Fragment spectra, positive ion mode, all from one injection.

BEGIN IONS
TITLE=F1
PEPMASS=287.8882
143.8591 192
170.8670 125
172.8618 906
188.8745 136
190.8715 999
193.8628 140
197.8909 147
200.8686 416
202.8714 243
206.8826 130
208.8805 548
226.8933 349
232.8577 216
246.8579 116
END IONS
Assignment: Reads as inorganic or metal-containing ion. Estimated probability 0.80. RT = 741 s

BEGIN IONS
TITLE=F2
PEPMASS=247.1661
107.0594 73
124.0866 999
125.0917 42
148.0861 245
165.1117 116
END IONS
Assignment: Tentative composition C12H19N6+. Estimated probability 0.74. RT = 731 s.
Fragment ions: 148.0861 = C8H10N3+ loss of C4H9N3; 124.0866 = C6H10N3+; 107.0594 = C6H7N2+

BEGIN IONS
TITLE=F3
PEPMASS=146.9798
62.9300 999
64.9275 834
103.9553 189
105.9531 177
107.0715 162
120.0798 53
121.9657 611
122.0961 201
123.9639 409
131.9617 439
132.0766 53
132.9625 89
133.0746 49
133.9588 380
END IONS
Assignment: Reads as inorganic or metal-containing ion. Estimated probability 0.80. RT = 730 s

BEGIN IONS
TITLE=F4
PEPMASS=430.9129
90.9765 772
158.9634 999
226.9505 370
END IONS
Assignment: Reads as inorganic or metal-containing ion. Estimated probability 0.80. RT = 730 s

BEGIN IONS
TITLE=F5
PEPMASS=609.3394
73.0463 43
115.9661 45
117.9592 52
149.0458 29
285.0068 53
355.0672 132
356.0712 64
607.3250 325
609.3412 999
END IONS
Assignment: Tentative composition C34H50NaO8+. A better scan would help confirm this. RT = 667 s

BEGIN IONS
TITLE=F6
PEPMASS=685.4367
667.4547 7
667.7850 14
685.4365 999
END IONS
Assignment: The ion is C42H63NaO4P+. This ion alone may not settle the call. RT = 678 s

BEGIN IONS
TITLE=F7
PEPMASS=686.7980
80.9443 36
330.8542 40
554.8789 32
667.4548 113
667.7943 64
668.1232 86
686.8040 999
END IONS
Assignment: Reads as inorganic or metal-containing ion. A better scan would help confirm this. Estimated probability 0.65. RT = 685 s

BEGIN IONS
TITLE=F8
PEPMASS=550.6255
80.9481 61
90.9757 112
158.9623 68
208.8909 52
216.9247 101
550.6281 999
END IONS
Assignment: Reads as inorganic or metal-containing ion. Estimated probability 0.80. RT = 726 s

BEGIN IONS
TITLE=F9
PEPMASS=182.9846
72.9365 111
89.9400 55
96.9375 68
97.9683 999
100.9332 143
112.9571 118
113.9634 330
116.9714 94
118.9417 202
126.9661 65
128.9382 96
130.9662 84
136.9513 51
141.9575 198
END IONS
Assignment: Reads as inorganic or metal-containing ion. Estimated probability 0.80. RT = 742 s

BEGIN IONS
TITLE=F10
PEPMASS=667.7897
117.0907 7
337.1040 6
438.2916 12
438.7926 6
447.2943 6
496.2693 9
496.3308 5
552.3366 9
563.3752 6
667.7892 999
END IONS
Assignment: Reads as inorganic or metal-containing ion. A better scan would help confirm this. Estimated probability 0.58. RT = 677 s

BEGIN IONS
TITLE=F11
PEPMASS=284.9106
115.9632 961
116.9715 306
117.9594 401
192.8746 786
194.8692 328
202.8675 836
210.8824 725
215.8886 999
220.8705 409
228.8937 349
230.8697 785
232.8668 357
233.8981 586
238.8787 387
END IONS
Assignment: Reads as inorganic or metal-containing ion. Estimated probability 0.80. RT = 638 s

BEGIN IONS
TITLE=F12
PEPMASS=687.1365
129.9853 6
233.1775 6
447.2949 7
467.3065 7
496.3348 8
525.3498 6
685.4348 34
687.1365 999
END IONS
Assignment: Reads as inorganic or metal-containing ion. A better scan would help confirm this. Estimated probability 0.68. RT = 695 s

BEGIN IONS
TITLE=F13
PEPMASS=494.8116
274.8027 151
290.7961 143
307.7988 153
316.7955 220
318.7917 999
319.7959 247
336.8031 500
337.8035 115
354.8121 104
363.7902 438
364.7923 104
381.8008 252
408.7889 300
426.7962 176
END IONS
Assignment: Reads as inorganic or metal-containing ion. Estimated probability 0.80. RT = 647 s

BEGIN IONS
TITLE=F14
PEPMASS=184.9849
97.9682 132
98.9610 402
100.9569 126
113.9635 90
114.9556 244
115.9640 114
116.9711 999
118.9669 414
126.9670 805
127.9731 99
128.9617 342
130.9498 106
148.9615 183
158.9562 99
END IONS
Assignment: Reads as inorganic or metal-containing ion. Estimated probability 0.80. RT = 733 s

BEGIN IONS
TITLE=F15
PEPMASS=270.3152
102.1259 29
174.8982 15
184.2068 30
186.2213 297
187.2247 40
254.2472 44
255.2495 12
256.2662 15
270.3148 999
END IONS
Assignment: The ion is C18H40N+. Likely class: Organonitrogen compounds. A better scan would help confirm this. Estimated probability 0.98. RT = 732 s.
Fragment ions: 270.3148 = precursor; 186.2213 = C12H28N+ loss of C6H12; 184.2068 = C12H26N+ loss of C6H14

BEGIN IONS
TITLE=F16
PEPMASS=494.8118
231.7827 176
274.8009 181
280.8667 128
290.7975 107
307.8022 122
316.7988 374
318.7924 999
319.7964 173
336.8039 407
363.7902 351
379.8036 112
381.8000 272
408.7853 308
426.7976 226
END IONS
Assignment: Reads as inorganic or metal-containing ion. Estimated probability 0.80. RT = 613 s

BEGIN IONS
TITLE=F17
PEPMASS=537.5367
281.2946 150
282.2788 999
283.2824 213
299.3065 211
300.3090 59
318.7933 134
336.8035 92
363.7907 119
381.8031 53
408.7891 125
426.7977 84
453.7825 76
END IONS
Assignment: [M+H]+ of C34H68N2O2; a weak lead is N-[2-(hexadecanoylamino)ethyl]hexadecanamide, CCCCCCCCCCCCCCCC(=O)NCCNC(=O)CCCCCCCCCCCCCCC or something close to it. Estimated probability 0.65. RT = 674 s.
Fragment ions: 299.3065 = C18H39N2O+; 282.2788 = C18H36NO+; 281.2946 = C18H37N2+
Ranked candidates for C34H68N2O2 [M+H]+: N-[2-(hexadecanoylamino)ethyl]hexadecanamide, CCCCCCCCCCCCCCCC(=O)NCCNC(=O)CCCCCCCCCCCCCCC: 0.65; not listed: 0.35

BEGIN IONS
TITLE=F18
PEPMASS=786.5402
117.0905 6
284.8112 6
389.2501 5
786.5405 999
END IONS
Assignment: Tentative composition C44H78NNaO7P+. This ion alone may not settle the call. RT = 572 s

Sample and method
Organism or sample type: Homo sapiens
Acquired on: maXis
Treatment: before probiotic supplement
Method: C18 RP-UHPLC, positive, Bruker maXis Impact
Material: rectal swab
Clinical group: pregnant
Study: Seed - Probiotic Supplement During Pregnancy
